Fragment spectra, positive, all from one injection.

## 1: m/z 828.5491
86.0949 [10], 124.9969 [7], 146.9829 [11], 163.0174 [5], 166.0707 [4], 184.0733 [100], 452.9200 [4], 504.3489 [3], 527.3372 [5], 623.5112 [4], 626.5157 [6] (C40H68NO4+), 645.4855 [6], 646.5099 [4], 647.4929 [6], 648.5010 [6], 666.5010 [4], 772.4961 [4], 782.5651 [7], 808.5936 [6], 825.0420 [5], 825.4872 [4], 828.5547 [13] (C46H80NNaO8P+ (precursor))
Call: Ion formula C46H80NNaO8P+; adduct and structure open. Class: Glycerophospholipids. This scan alone may not settle the call. (p = 0.96). It comes off at 556 s.

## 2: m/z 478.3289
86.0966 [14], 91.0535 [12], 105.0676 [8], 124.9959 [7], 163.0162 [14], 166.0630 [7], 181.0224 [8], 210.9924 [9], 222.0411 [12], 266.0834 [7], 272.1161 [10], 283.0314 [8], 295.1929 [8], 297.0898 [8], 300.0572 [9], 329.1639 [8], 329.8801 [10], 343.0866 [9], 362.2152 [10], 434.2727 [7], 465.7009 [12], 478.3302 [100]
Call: Ion formula probably C24H49NO6P+. It comes off at 560 s.

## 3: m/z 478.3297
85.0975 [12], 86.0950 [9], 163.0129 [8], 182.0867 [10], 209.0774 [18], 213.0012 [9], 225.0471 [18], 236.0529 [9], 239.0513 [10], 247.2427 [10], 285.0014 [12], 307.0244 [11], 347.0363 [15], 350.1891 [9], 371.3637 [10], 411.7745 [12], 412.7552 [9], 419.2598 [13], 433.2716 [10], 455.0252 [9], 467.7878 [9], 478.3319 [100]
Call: Ion formula probably C24H49NO6P+. This spectrum alone may not be enough to confirm it. It comes off at 562 s.

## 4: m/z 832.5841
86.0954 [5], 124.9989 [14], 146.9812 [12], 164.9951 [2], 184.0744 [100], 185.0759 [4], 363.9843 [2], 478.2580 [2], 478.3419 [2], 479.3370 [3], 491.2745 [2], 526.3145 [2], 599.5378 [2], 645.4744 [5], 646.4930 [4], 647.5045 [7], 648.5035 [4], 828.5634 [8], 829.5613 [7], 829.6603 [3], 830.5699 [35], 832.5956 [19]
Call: Ion formula C48H83NO8P+; adduct and structure open. This scan alone may not settle the call. It comes off at 563 s.

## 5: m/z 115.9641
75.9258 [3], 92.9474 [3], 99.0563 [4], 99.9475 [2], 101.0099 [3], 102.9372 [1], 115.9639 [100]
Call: Likely inorganic or metal-containing ion. (p = 0.65). It comes off at 567 s.

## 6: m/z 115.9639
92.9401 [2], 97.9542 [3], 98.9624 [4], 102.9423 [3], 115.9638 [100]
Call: Likely inorganic or metal-containing ion. (p = 0.65). It comes off at 568 s.

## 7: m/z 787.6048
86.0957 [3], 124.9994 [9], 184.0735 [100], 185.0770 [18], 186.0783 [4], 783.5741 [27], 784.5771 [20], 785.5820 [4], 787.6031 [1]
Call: Ion formula C44H85NO8P+; adduct and structure open. The selected precursor is its M+1 isotope peak. (p = 0.96). It comes off at 568 s.

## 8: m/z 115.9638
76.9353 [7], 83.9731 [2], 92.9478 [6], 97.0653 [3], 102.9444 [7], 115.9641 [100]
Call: Likely inorganic or metal-containing ion. (p = 0.65). It comes off at 570 s.

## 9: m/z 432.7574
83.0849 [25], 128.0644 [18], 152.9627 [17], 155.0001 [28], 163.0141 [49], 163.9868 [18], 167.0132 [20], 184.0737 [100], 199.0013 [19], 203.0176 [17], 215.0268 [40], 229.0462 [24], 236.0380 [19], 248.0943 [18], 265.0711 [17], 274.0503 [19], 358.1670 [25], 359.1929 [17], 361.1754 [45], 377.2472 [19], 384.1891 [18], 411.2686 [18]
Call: Not annotated. It comes off at 577 s.

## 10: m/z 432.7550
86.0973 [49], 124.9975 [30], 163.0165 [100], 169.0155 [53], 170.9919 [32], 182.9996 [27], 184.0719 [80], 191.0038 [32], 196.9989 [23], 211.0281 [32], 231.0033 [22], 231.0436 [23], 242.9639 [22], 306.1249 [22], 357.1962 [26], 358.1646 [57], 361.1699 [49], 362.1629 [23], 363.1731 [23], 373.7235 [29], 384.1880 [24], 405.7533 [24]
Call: No annotation. It comes off at 579 s.

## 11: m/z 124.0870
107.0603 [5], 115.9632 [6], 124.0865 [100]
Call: Likely formula C6H9N3 ([M+H]+, ion C6H10N3+). It comes off at 586 s.

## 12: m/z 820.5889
86.0969 [5] (C5H12N+), 124.9999 [9] (C2H6O4P+), 146.9844 [5] (C4H4O4P+), 166.0626 [4] (C5H13NO3P+), 184.0734 [100], 185.0768 [11], 478.3308 [8] (C24H49NO6P+), 479.3414 [3], 504.3404 [3], 505.3698 [3], 526.3356 [12], 553.3589 [3], 599.5052 [3], 648.4982 [3], 804.5573 [6] (C46H79NO8P+ (loss of CH4)), 806.5397 [3], 808.5776 [8], 816.5712 [5], 817.5869 [6], 817.6425 [5], 818.6151 [5], 820.5821 [14] (C47H83NO8P+ (precursor))
Call: Likely formula C47H82NO8P ([M+H]+, ion C47H83NO8P+). Class: Glycerophospholipids. (p = 0.75). It comes off at 594 s.

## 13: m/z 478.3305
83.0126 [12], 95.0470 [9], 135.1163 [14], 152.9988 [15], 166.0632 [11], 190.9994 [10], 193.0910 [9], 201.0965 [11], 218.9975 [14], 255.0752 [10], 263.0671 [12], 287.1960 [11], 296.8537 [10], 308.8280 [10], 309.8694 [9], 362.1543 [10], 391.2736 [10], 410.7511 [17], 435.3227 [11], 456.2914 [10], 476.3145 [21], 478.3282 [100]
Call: Losses from the precursor: HNCO to 435.3227. It comes off at 595 s.

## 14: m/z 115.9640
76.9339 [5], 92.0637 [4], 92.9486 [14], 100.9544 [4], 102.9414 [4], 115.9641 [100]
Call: Likely inorganic or metal-containing ion. (p = 0.65). It comes off at 600 s.

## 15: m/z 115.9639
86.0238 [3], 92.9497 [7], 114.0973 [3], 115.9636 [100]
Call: Likely inorganic or metal-containing ion. This scan alone may not settle the call. (p = 0.78). It comes off at 603 s.

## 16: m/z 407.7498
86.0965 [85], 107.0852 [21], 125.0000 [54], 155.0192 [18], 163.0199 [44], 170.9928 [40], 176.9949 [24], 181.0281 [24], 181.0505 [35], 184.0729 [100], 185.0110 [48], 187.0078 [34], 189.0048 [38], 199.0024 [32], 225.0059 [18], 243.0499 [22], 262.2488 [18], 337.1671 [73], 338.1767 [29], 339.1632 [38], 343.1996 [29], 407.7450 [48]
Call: Not annotated. It comes off at 603 s.

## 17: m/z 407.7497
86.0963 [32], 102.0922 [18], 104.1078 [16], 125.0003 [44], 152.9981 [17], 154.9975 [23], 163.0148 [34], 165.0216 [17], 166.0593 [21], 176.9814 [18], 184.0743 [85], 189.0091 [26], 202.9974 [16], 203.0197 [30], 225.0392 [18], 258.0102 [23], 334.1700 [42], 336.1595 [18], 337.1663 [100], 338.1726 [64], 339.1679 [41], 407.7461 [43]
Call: No annotation. It comes off at 604 s.

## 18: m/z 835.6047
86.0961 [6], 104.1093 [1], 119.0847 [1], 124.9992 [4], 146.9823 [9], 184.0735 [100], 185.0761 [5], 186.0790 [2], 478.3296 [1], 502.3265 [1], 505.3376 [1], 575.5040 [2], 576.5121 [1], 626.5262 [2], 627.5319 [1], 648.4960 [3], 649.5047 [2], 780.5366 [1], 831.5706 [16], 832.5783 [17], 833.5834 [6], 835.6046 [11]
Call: Probably PC 40:6, C48H84NO8P, as [M+H]+. The selected precursor is its M+1 isotope peak. (p = 0.77). It comes off at 608 s.

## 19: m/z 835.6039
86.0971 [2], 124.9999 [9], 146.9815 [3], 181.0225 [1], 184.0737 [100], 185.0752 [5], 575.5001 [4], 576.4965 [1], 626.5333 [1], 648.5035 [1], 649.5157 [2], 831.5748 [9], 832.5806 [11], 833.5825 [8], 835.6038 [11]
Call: Probably PC 40:6, C48H84NO8P, as [M+H]+. The selected precursor is its M+1 isotope peak. (p = 0.83). It comes off at 611 s.

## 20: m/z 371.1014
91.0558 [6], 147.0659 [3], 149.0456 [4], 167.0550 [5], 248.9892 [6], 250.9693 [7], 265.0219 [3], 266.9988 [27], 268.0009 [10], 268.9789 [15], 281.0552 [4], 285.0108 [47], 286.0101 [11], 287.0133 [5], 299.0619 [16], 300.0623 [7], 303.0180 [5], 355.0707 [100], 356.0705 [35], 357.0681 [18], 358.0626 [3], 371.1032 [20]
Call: Likely siloxane background ion. (p = 0.95). It comes off at 617 s.

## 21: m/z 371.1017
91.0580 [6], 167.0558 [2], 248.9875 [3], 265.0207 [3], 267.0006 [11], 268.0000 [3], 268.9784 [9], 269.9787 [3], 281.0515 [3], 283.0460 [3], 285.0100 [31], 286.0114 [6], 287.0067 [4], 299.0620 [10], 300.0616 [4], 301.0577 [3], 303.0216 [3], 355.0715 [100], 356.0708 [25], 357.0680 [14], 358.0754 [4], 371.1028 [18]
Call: Likely siloxane background ion. (p = 0.95). It comes off at 618 s.

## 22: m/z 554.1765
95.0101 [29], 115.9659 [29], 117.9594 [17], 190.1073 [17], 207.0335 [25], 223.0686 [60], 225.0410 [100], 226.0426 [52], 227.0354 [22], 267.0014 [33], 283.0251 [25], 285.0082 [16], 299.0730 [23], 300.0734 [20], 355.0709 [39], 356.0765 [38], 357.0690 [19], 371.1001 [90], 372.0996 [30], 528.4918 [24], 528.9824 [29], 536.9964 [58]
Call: Likely siloxane background ion. This scan alone may not settle the call. (p = 0.93). It comes off at 621 s.

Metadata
MS platform: maXis 4G
This injection: run type: blank
Study: Nobel twin study blood plasma
